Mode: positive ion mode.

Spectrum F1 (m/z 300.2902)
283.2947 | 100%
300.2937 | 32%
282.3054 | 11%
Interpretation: Ion formula C18H38NO2+; adduct and structure open. Much of the strong signal is not assigned to this ion. Retention 8.9 min.

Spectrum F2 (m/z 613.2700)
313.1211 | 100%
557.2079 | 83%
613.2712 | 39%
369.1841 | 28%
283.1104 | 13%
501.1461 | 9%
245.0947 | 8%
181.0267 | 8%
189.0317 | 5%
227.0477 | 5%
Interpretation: Tentative formulas, best first: C30H47O9P2+, score 0.18. Neutral losses: C4H8 to 557.2079. Retention 8.9 min.

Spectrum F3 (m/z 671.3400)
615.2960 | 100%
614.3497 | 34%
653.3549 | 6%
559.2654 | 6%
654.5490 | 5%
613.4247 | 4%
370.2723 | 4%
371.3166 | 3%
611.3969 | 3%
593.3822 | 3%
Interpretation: Tentative formulas, best first: C30H56O14P+, score 0.11. Retention 8.9 min.

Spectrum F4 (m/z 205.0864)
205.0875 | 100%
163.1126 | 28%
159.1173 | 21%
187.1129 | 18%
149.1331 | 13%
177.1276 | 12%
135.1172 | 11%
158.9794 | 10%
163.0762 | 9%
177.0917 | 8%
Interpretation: Ion formula probably C12H13O3+. A better scan would help confirm this. Retention 9.0 min.

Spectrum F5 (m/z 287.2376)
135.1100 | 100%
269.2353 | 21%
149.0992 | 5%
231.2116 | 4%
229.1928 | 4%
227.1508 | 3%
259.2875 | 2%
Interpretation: Ion formula C20H31O+; adduct and structure open. A better scan would help confirm this. Much of the strong signal is not assigned to this ion. Retention 9.1 min.

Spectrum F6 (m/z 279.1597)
149.0239 | 100% C8H5O3+
279.1569 | 13% precursor
109.1013 | 3%
Interpretation: Tentatively Dibutyl phthalate, CCCCOC(=O)c1ccccc1C(=O)OCCCC or a related isomer (C16H22O4, [M+H]+). Confidence 0.51. Retention 9.2 min.
Possible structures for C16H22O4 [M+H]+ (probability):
- Dibutyl phthalate, CCCCOC(=O)c1ccccc1C(=O)OCCCC: 0.51
- Diisobutyl phthalate, CC(C)COC(=O)c1ccccc1C(=O)OCC(C)C: 0.07
- MEHP, CCCCC(CC)COC(=O)c1ccccc1C(=O)O: 0.05
- other: 0.37

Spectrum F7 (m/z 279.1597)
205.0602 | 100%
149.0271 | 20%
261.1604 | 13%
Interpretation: Ion formula C16H23O4+; adduct and structure open. A better scan would help confirm this. Much of the strong signal is not assigned to this ion. Retention 9.2 min.

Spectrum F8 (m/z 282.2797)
282.2804 | 100% precursor
247.2433 | 35% C18H31+
265.2538 | 32% C18H33O+
97.1014 | 12% C7H13+
135.1175 | 11% C10H15+
149.1331 | 10% C11H17+
114.0918 | 10% C6H12NO+
111.1172 | 9% C8H15+
128.1076 | 9% C7H14NO+
95.0857 | 8% C7H11+
Interpretation: Tentatively the lipid FA 18:1 amide (C18H35NO, [M+H]+). Confidence 0.61. Retention 9.3 min.

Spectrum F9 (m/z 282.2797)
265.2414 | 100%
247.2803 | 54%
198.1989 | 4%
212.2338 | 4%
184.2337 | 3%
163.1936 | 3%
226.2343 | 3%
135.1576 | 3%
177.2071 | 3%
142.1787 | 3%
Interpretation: Ion formula probably C18H36NO+. A better scan would help confirm this. Retention 9.4 min.

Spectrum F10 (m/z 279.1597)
149.0239 | 100% C8H5O3+
279.1570 | 16% precursor
109.1019 | 3%
261.1497 | 2%
Interpretation: Tentatively Dibutyl phthalate, CCCCOC(=O)c1ccccc1C(=O)OCCCC or a related isomer (C16H22O4, [M+H]+). Likely class: Benzene and substituted derivatives. Confidence 0.51. Retention 9.4 min.
Possible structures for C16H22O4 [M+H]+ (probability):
- Dibutyl phthalate, CCCCOC(=O)c1ccccc1C(=O)OCCCC: 0.51
- Diisobutyl phthalate, CC(C)COC(=O)c1ccccc1C(=O)OCC(C)C: 0.07
- MEHP, CCCCC(CC)COC(=O)c1ccccc1C(=O)O: 0.05
- other: 0.37

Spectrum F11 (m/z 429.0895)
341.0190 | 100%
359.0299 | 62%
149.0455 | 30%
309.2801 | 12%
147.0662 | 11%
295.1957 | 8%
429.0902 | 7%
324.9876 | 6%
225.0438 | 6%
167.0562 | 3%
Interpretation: Likely siloxane background ion. Confidence 0.95. Retention 9.4 min.

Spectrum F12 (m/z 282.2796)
282.2801 | 100% precursor
247.2430 | 34% C18H31+
265.2534 | 32% C18H33O+
135.1173 | 12% C10H15+
97.1013 | 12% C7H13+
149.1330 | 11% C11H17+
114.0916 | 10% C6H12NO+
111.1170 | 10% C8H15+
128.1074 | 8% C7H14NO+
95.0856 | 8% C7H11+
Interpretation: Tentatively the lipid FA 18:1 amide (C18H35NO, [M+H]+). Confidence 0.61. Retention 9.5 min.

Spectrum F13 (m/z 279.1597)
149.0239 | 100% C8H5O3+
279.1567 | 12% precursor
137.0965 | 2%
219.1392 | 2%
Interpretation: Tentatively Dibutyl phthalate, CCCCOC(=O)c1ccccc1C(=O)OCCCC or a related isomer (C16H22O4, [M+H]+). Confidence 0.51. Retention 9.5 min.
Possible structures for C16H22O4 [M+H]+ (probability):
- Dibutyl phthalate, CCCCOC(=O)c1ccccc1C(=O)OCCCC: 0.51
- Diisobutyl phthalate, CC(C)COC(=O)c1ccccc1C(=O)OCC(C)C: 0.07
- MEHP, CCCCC(CC)COC(=O)c1ccccc1C(=O)O: 0.05
- other: 0.37

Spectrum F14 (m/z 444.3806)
132.0771 | 100% C4H10N3O2+
342.2762 | 96% C18H36N3O3+
234.1007 | 6%
160.0720 | 4% C5H10N3O3+
300.1475 | 3%
114.0661 | 3%
285.2999 | 3%
325.3309 | 2%
90.0551 | 2%
Interpretation: Ion formula probably C24H50N3O4+. A better scan would help confirm this. Confidence 0.69. Retention 9.6 min.

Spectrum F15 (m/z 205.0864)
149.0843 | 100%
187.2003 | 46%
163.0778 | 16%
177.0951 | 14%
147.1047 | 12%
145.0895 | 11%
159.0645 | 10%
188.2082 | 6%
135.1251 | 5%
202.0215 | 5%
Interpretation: Ion formula probably C12H13O3+. A better scan would help confirm this. Much of the strong signal is not assigned to this ion. Retention 9.7 min.

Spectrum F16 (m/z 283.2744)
283.2762 | 100% precursor
240.2694 | 74% C16H34N+
248.2464 | 12%
266.2562 | 8%
97.1013 | 8% C7H13+
247.2428 | 7%
265.2533 | 7%
111.1171 | 6% C8H15+
114.0917 | 5% C6H12NO+
95.0857 | 4% C7H11+
Interpretation: Ion formula probably C17H35N2O+. Confidence 0.51. Retention 9.7 min.
Possible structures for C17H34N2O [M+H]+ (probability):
- CCCCCCC=CCCCCCCCCNC(N)=O (in silico): 0.17
- other: 0.83

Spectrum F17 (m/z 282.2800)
282.2805 | 100% precursor
247.2432 | 34% C18H31+
265.2537 | 30% C18H33O+
97.1013 | 12% C7H13+
135.1174 | 11% C10H15+
114.0917 | 10% C6H12NO+
149.1331 | 10% C11H17+
111.1171 | 10% C8H15+
128.1075 | 8% C7H14NO+
95.0857 | 8% C7H11+
Interpretation: Tentatively the lipid FA 18:1 amide (C18H35NO, [M+H]+). Confidence 0.61. Retention 9.7 min.

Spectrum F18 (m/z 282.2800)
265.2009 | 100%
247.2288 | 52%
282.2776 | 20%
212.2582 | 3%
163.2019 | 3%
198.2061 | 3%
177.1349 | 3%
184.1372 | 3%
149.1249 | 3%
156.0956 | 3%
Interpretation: Ion formula probably C18H36NO+. A better scan would help confirm this. Much of the strong signal is not assigned to this ion. Retention 9.7 min.

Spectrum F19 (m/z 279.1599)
149.0238 | 100% C8H5O3+
279.1564 | 13% precursor
137.0961 | 3%
95.0864 | 3%
135.1165 | 2%
109.1016 | 2%
121.1019 | 2%
Interpretation: Tentatively Dibutyl phthalate, CCCCOC(=O)c1ccccc1C(=O)OCCCC or a related isomer (C16H22O4, [M+H]+). Likely class: Benzene and substituted derivatives. Confidence 0.52. Retention 9.7 min.
Possible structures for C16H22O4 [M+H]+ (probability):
- Dibutyl phthalate, CCCCOC(=O)c1ccccc1C(=O)OCCCC: 0.52
- Diisobutyl phthalate, CC(C)COC(=O)c1ccccc1C(=O)OCC(C)C: 0.07
- MEHP, CCCCC(CC)COC(=O)c1ccccc1C(=O)O: 0.05
- other: 0.36

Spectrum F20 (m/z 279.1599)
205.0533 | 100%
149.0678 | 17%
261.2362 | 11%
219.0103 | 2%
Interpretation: Ion formula probably C16H23O4+. A better scan would help confirm this. Much of the strong signal is not assigned to this ion. Retention 9.7 min.

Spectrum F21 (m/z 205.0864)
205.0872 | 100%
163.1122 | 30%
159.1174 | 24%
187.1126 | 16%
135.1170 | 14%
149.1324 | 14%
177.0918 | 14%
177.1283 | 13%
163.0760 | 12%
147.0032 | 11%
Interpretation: Ion formula probably C12H13O3+. A better scan would help confirm this. Retention 10.2 min.

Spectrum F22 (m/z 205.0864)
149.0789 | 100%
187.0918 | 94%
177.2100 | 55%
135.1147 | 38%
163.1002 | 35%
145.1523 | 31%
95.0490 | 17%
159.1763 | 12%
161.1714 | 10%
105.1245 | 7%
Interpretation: Ion formula probably C12H13O3+. A better scan would help confirm this. Much of the strong signal is not assigned to this ion. Retention 10.2 min.

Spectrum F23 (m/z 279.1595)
149.0239 | 100% C8H5O3+
279.1572 | 11% precursor
109.1015 | 3%
261.2276 | 2%
Interpretation: Tentatively Dibutyl phthalate, CCCCOC(=O)c1ccccc1C(=O)OCCCC or a related isomer (C16H22O4, [M+H]+). Confidence 0.51. Retention 10.2 min.
Possible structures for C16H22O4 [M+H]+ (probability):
- Dibutyl phthalate, CCCCOC(=O)c1ccccc1C(=O)OCCCC: 0.51
- Diisobutyl phthalate, CC(C)COC(=O)c1ccccc1C(=O)OCC(C)C: 0.07
- MEHP, CCCCC(CC)COC(=O)c1ccccc1C(=O)O: 0.05
- other: 0.37

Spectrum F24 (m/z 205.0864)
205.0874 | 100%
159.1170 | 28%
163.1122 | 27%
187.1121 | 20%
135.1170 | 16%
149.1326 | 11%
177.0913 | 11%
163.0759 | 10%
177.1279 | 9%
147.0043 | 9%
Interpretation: Ion formula probably C12H13O3+. A better scan would help confirm this. Retention 10.2 min.

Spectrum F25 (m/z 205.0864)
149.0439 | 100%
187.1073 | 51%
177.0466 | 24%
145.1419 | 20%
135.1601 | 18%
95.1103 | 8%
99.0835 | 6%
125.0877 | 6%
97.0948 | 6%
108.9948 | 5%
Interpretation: Ion formula probably C12H13O3+. A better scan would help confirm this. Much of the strong signal is not assigned to this ion. Retention 10.3 min.

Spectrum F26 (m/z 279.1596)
149.0237 | 100% C8H5O3+
279.1565 | 11% precursor
261.1467 | 3%
123.0803 | 2%
151.0762 | 2%
Interpretation: Tentatively Dibutyl phthalate, CCCCOC(=O)c1ccccc1C(=O)OCCCC or a related isomer (C16H22O4, [M+H]+). Likely class: Benzene and substituted derivatives. Confidence 0.52. Retention 10.4 min.
Possible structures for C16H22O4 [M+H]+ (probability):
- Dibutyl phthalate, CCCCOC(=O)c1ccccc1C(=O)OCCCC: 0.52
- Diisobutyl phthalate, CC(C)COC(=O)c1ccccc1C(=O)OCC(C)C: 0.06
- Octyl hydrogen phthalate, CCCCCCCCOC(=O)c1ccccc1C(=O)O: 0.03
- other: 0.39

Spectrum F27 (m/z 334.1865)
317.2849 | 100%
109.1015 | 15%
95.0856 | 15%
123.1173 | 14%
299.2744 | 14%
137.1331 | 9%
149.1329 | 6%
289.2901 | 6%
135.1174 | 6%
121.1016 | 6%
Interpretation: By mass alone: 137.1331 C10H17+, 135.1174 C10H15+, 123.1173 C9H15+, 121.1016 C9H13+, 109.1015 C8H13+, 95.0856 C7H11+. Retention 10.4 min.

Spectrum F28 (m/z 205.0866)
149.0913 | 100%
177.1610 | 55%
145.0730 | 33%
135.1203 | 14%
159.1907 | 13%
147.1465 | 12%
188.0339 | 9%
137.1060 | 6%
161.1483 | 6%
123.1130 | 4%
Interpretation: Ion formula probably C12H13O3+. A better scan would help confirm this. Much of the strong signal is not assigned to this ion. Retention 10.5 min.

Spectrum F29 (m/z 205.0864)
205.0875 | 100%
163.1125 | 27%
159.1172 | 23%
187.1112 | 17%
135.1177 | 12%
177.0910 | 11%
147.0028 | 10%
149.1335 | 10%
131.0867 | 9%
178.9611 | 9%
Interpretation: Ion formula probably C12H13O3+. Retention 10.6 min.

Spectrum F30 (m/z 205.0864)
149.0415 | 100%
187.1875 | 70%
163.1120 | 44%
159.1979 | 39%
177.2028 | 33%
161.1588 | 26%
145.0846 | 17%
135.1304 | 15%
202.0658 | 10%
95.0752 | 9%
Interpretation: Ion formula probably C12H13O3+. A better scan would help confirm this. Much of the strong signal is not assigned to this ion. Retention 10.6 min.

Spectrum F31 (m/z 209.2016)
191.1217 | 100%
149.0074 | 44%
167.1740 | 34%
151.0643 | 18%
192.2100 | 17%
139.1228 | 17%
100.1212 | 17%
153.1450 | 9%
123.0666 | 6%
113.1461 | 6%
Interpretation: By mass alone: 139.1228 C8H15N2+. Retention 10.7 min.

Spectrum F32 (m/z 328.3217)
328.3223 | 100% precursor
311.2956 | 93% C20H39O2+
310.3116 | 29% C20H40NO+
95.0856 | 11% C7H11+
109.1014 | 9% C8H13+
97.1013 | 5% C7H13+
267.2693 | 5% C18H35O+
123.1173 | 5% C9H15+
111.1171 | 4% C8H15+
137.1331 | 3%
Interpretation: [M+H]+ of C20H41NO2; probably NAE 18:0, CCCCCCCCCCCCCCCCCC(=O)NCCO or a near isomer. Likely class: Organonitrogen compounds. Confidence 0.70. Retention 10.7 min.
Possible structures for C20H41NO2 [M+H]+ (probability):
- NAE 18:0, CCCCCCCCCCCCCCCCCC(=O)NCCO: 0.70
- other: 0.30

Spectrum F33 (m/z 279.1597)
149.0239 | 100% C8H5O3+
279.1579 | 20% precursor
137.0962 | 4%
109.1022 | 3%
233.1136 | 3%
123.1182 | 2%
135.1182 | 2%
Interpretation: Likely formula C16H22O4 ([M+H]+, ion C16H23O4+). A better scan would help confirm this. Confidence 0.90. Retention 10.7 min.
Possible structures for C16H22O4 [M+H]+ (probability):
- Dibutyl phthalate, CCCCOC(=O)c1ccccc1C(=O)OCCCC: 0.34
- Diisobutyl phthalate, CC(C)COC(=O)c1ccccc1C(=O)OCC(C)C: 0.05
- Octyl hydrogen phthalate, CCCCCCCCOC(=O)c1ccccc1C(=O)O: 0.05
- other: 0.56

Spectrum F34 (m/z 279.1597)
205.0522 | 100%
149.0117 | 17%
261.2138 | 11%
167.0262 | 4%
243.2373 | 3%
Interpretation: Ion formula C16H23O4+; adduct and structure open. A better scan would help confirm this. Much of the strong signal is not assigned to this ion. Retention 10.7 min.

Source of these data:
Organism or sample type: Homo sapiens
Instrument: LTQ Velos ETD
This injection: material: cerebrospinal fluid; method: LC-MS/MS lipidomics, positive mode; clinical group: reference population, no known metabolic disease
Title: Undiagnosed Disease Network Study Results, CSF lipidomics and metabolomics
